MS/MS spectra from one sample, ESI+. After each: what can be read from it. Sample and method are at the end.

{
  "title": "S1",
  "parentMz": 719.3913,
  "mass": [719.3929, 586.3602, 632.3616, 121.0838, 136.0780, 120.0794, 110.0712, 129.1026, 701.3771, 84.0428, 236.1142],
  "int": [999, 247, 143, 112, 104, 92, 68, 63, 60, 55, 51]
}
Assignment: Neutral losses: H2O to 701.3771. Fragments with one fitting formula: 129.1026 C6H13N2O+, 110.0712 C5H8N3+. Possible markers: 110.0712 (histidine immonium). Formula: undetermined. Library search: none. RT 283 s.

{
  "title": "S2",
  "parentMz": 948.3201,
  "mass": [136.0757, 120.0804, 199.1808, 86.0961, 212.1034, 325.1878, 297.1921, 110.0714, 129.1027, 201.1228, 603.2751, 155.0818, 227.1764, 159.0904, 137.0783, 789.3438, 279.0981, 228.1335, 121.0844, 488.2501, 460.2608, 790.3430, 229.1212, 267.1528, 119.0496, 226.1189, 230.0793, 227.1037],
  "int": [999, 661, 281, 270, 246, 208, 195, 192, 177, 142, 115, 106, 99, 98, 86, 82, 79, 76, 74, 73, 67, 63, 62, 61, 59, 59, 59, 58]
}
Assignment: Fragments with one fitting formula: 129.1027 C6H13N2O+, 120.0804 C8H10N+, 86.0961 C5H12N+. Possible markers: 120.0804 (phenylalanine immonium), 86.0961 (leucine or isoleucine immonium). Formula: undetermined. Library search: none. RT 284 s.

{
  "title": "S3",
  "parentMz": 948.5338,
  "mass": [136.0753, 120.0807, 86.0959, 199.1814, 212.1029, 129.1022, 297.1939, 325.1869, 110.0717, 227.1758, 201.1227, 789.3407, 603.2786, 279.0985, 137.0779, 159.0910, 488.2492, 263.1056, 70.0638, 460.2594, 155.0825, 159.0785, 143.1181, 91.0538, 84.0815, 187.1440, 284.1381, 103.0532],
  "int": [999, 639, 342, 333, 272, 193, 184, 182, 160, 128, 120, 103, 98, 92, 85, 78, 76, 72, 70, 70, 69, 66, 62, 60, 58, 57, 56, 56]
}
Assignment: Fragments with one fitting formula: 159.0910 C10H11N2+, 143.1181 C7H15N2O+, 120.0807 C8H10N+, 91.0538 C7H7+, 86.0959 C5H12N+, 84.0815 C5H10N+. Possible markers: 120.0807 (phenylalanine immonium), 86.0959 (leucine or isoleucine immonium). Formula: undetermined. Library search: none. RT 287 s.

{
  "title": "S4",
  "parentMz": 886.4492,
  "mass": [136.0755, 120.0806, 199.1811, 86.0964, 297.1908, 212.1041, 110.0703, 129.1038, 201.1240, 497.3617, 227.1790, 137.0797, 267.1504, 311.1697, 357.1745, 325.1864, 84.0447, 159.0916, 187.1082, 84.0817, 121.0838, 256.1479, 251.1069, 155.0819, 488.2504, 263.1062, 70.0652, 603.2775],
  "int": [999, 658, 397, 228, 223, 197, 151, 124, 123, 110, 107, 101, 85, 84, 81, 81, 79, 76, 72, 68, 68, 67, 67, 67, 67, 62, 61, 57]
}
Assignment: Fragments with one fitting formula: 159.0916 C10H11N2+, 120.0806 C8H10N+, 86.0964 C5H12N+, 84.0817 C5H10N+, 84.0447 C4H6NO+, 70.0652 C4H8N+. Possible markers: 120.0806 (phenylalanine immonium), 86.0964 (leucine or isoleucine immonium). Formula: undetermined. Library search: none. RT 290 s.

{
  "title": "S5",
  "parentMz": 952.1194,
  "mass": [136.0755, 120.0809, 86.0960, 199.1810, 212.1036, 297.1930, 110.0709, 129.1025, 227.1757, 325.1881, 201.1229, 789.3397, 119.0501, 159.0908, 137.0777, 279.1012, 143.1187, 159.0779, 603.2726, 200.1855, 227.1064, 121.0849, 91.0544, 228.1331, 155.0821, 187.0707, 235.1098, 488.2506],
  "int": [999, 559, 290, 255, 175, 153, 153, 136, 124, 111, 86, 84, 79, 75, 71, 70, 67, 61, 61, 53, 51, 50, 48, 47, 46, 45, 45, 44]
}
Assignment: Fragments with one fitting formula: 159.0908 C10H11N2+, 143.1187 C7H15N2O+, 129.1025 C6H13N2O+, 120.0809 C8H10N+, 110.0709 C5H8N3+, 86.0960 C5H12N+. Possible markers: 120.0809 (phenylalanine immonium), 110.0709 (histidine immonium), 86.0960 (leucine or isoleucine immonium). Formula: undetermined. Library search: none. RT 291 s.

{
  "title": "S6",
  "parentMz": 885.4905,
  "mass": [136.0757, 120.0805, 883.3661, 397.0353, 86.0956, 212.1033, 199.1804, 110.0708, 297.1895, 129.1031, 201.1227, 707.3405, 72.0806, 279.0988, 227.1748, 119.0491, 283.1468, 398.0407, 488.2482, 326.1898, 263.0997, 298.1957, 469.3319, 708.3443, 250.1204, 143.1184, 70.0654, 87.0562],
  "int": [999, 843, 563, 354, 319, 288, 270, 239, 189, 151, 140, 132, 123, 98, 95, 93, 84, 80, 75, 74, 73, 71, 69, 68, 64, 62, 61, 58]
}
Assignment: Fragments with one fitting formula: 143.1184 C7H15N2O+, 129.1031 C6H13N2O+, 120.0805 C8H10N+, 110.0708 C5H8N3+, 87.0562 C3H7N2O+, 86.0956 C5H12N+, 72.0806 C4H10N+, 70.0654 C4H8N+. Possible markers: 120.0805 (phenylalanine immonium), 110.0708 (histidine immonium), 86.0956 (leucine or isoleucine immonium). Formula: undetermined. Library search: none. RT 293 s.

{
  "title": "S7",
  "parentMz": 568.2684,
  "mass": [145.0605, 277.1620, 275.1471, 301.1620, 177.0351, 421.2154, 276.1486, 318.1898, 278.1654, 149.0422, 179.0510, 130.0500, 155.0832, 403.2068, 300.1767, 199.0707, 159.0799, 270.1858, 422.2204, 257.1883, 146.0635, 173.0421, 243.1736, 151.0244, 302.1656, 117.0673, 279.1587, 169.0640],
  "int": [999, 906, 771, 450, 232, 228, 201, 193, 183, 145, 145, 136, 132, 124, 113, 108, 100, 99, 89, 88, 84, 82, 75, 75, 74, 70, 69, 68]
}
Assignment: Fragments with one fitting formula: 145.0605 C5H9N2O3+, 130.0500 C5H8NO3+. Formula: undetermined. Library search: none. RT 300 s.

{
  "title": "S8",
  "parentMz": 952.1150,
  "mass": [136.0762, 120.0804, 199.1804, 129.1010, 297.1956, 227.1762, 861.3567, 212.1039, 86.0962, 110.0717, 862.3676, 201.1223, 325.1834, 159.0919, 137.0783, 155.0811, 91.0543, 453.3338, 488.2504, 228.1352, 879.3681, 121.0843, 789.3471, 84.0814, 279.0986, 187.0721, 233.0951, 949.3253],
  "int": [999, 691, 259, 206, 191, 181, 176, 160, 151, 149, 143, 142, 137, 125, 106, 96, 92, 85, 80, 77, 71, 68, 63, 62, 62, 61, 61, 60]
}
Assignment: Fragments with one fitting formula: 159.0919 C10H11N2+, 136.0762 C8H10NO+, 120.0804 C8H10N+, 91.0543 C7H7+, 86.0962 C5H12N+, 84.0814 C5H10N+. Possible markers: 136.0762 (tyrosine immonium), 120.0804 (phenylalanine immonium), 86.0962 (leucine or isoleucine immonium). Formula: undetermined. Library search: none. RT 311 s.

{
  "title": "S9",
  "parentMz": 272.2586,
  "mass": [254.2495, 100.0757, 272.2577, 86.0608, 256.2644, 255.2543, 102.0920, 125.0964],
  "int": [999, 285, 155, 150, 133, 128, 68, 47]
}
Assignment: C16H34NO2+; most likely C16H33NO2 as [M+H]+. No structure assigned. RT 323 s.

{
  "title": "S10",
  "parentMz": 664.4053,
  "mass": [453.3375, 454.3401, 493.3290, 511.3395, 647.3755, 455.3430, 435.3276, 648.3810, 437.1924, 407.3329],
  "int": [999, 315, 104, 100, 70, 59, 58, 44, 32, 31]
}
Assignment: Tentatively CC1(C(=O)O)CCC2(C)CCC3(C)C(=CC(=O)C4C5(C)CCC(OC6OC(C(=O)O)C(O)C(O)C6O)C(C)(C)C5CCC43C)C2C1 or a related isomer (C36H54O10, [M+NH4]+). Confidence 0.61. RT 347 s.
Chance of each structure for C36H54O10 [M+NH4]+: CC1(C(=O)O)CCC2(C)CCC3(C)C(=CC(=O)C4C5(C)CCC(OC6OC(C(=O)O)C(O)C(O)C6O)C(C)(C)C5CCC43C)C2C1 61%; CC1(C(=O)O)CCC2(C)CCC3(C)C(=CC(=O)C4C5(C)CCC(OC(=O)C(O)C(O)C(O)C(O)C=O)C(C)(C)C5CCC43C)C2C1 10%; not listed 29%
Fragment ions: m/z 435.3276 C30H43O2+; m/z 453.3375 C30H45O3+; m/z 511.3395 C32H47O5+; m/z 647.3755 C36H55O10+

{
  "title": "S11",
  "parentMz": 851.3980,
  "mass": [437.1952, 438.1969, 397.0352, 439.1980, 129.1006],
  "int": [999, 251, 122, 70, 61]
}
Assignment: Best ion formula, uncertain: C48H60NaO12+. Confidence 0.79. RT 352 s.

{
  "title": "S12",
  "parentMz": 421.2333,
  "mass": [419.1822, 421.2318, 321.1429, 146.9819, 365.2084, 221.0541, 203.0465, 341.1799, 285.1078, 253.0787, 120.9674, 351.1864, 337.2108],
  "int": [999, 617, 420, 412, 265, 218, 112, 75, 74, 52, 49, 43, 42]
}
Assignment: Ion formula C18H39NaO7P+; adduct and structure open. Class: Organic phosphoric acids and derivatives. Confidence 1.00. RT 408 s.
Fragment ions: m/z 146.9819 C2H5NaO4P+; m/z 221.0541 C6H15NaO5P+; m/z 321.1429 C12H27NaO6P+; m/z 421.2318 precursor

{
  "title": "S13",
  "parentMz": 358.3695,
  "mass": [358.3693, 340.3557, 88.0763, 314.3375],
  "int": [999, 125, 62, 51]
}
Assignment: C22H48NO2+; most likely C22H47NO2 as [M+H]+. No structure assigned. Confidence 0.72. RT 420 s.
Chance of each structure: behenic-acid, CCCCCCCCCCCCCCCCCCCCCC(=O)O as [M+NH4]+ 16%; 2-(dimethylamino)icosane-1,3-diol, CCCCCCCCCCCCCCCCCC(O)C(CO)N(C)C as [M+H]+ 4%; not listed 80%
Fragment ions: m/z 88.0763 C4H10NO+; m/z 340.3557 C22H46NO+; m/z 358.3693 precursor

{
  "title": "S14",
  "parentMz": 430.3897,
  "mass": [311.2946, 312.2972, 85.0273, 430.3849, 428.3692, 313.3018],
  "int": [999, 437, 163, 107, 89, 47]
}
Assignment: Best ion formula, uncertain: C25H52NO4+. A better scan would help confirm this. Confidence 0.86. RT 435 s.
Fragment ions: m/z 311.2946 C20H39O2+; m/z 430.3849 precursor

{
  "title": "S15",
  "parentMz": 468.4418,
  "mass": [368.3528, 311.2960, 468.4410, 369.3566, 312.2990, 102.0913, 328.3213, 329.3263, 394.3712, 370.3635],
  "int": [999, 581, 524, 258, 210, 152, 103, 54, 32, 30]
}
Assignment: Tentatively CCCCCCCCCCCCCCCCCC(=O)OCCN1C(C)(C)CC(O)CC1(C)C or a related isomer (C29H57NO3, [M+H]+). Class: Fatty Acyls. Confidence 0.63. RT 455 s.
Chance of each structure for C29H57NO3 [M+H]+: CCCCCCCCCCCCCCCCCC(=O)OCCN1C(C)(C)CC(O)CC1(C)C 63%; not listed 37%
Fragment ions: m/z 102.0913 C5H12NO+; m/z 311.2960 C20H39O2+; m/z 328.3213 C20H42NO2+; m/z 368.3528 C23H46NO2+; m/z 468.4410 precursor

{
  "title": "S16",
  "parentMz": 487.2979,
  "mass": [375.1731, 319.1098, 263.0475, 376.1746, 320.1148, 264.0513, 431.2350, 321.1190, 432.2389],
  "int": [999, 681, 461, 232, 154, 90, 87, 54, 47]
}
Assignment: [M+H]+ of C29H43O4P; best candidate, uncertain: CC(C)(C)c1cc2c(c(C(C)(C)C)c1)OP(=O)(O)Oc1c(cc(C(C)(C)C)cc1C(C)(C)C)C2. Class: Organic phosphoric acids and derivatives. Confidence 0.53. RT 458 s.
Chance of each structure for C29H43O4P [M+H]+: CC(C)(C)c1cc2c(c(C(C)(C)C)c1)OP(=O)(O)Oc1c(cc(C(C)(C)C)cc1C(C)(C)C)C2 53%; CC(C)(C)c1ccc2c(C(C)(C)C)c1Cc1c(C(C)(C)C)ccc(c1C(C)(C)C)OP(=O)(O)O2 4%; COP1(=O)Oc2c(cc(C(C)(C)C)cc2C(C)(C)C)-c2cc(C(C)(C)C)cc(C(C)(C)C)c2O1 4%; CC(C)(C)c1cc2c(c(C(C)(C)C)c1)Cc1c(cc(C(C)(C)C)cc1C(C)(C)C)OP(=O)(O)O2 4%; not listed 35%
Fragment ions: m/z 263.0475 C13H12O4P+; m/z 319.1098 C17H20O4P+; m/z 375.1731 C21H28O4P+; m/z 431.2350 C25H36O4P+

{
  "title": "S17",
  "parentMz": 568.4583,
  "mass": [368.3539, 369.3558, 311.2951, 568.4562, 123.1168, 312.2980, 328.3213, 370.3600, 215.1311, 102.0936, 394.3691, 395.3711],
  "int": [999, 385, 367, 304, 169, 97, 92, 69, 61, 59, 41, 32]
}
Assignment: C33H62NO6+; most likely C33H61NO6 as [M+H]+. No structure assigned. Confidence 0.85. RT 461 s.
Chance of each structure for C33H61NO6 [M+H]+: CCCCCCCCCCCCCCCCCC(=O)OCCN1C(C)(C)CC(OC(=O)CCC(=O)O)CC1(C)C (in silico) 21%; not listed 79%
Fragment ions: m/z 123.1168 C9H15+; m/z 311.2951 C20H39O2+; m/z 328.3213 C20H42NO2+; m/z 368.3539 C23H46NO2+; m/z 394.3691 C25H48NO2+; m/z 568.4562 precursor

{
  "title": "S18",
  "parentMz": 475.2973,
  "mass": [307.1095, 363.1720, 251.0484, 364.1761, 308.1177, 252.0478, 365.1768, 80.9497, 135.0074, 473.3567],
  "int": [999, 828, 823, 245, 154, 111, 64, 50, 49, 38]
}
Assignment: C28H44O4P+; most likely C28H43O4P as [M+H]+. No structure assigned. Class: Organic phosphoric acids and derivatives. Confidence 0.89. RT 471 s.
Chance of each structure for C28H43O4P [M+H]+: bis(2,4-ditert-butylphenyl) hydrogen phosphate, CC(C)(C)c1ccc(OP(=O)(O)Oc2ccc(C(C)(C)C)cc2C(C)(C)C)c(C(C)(C)C)c1 30%; bis(2,6-ditert-butylphenyl) hydrogen phosphate, CC(C)(C)c1cccc(C(C)(C)C)c1OP(=O)(O)Oc1c(C(C)(C)C)cccc1C(C)(C)C 7%; CC(C)(C)CC(C)(C)c1ccc(OP(=O)(O)Oc2ccc(C(C)(C)CC(C)(C)C)cc2)cc1 4%; bis(3,5-ditert-butylphenyl) hydrogen phosphate, CC(C)(C)c1cc(OP(=O)(O)Oc2cc(C(C)(C)C)cc(C(C)(C)C)c2)cc(C(C)(C)C)c1 3%; not listed 56%
Fragment ions: m/z 307.1095 C16H20O4P+; m/z 308.1177 C16H21O4P+•; m/z 363.1720 C20H28O4P+

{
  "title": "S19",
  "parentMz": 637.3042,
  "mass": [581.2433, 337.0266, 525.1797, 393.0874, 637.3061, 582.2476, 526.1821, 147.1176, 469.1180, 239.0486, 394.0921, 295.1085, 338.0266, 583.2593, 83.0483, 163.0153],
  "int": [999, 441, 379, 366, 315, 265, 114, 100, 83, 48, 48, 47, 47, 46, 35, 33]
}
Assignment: Best ion formula, uncertain: C33H51O8P2+. Confidence 0.58. RT 492 s.
Chance of each structure for C33H50O8P2 [M+H]+: CC(C)(C)c1ccc(OP2(=O)OCC3(CO2)COP(=O)(Oc2ccc(C(C)(C)C)cc2C(C)(C)C)OC3)c(C(C)(C)C)c1 47%; not listed 53%
Fragment ions: m/z 147.1176 C11H15+; m/z 393.0874 C15H23O8P2+; m/z 469.1180 C21H27O8P2+; m/z 525.1797 C25H35O8P2+; m/z 581.2433 C29H43O8P2+; m/z 583.2593 C29H45O8P2+; m/z 637.3061 precursor

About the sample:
Species: Homo sapiens
Instrument: maXis
Study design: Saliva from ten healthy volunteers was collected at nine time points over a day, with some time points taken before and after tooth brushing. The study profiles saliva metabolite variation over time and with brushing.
Time: time point 7
Material: saliva
Extract: methanol
Project: SEED - Saliva Metabolomics
Repository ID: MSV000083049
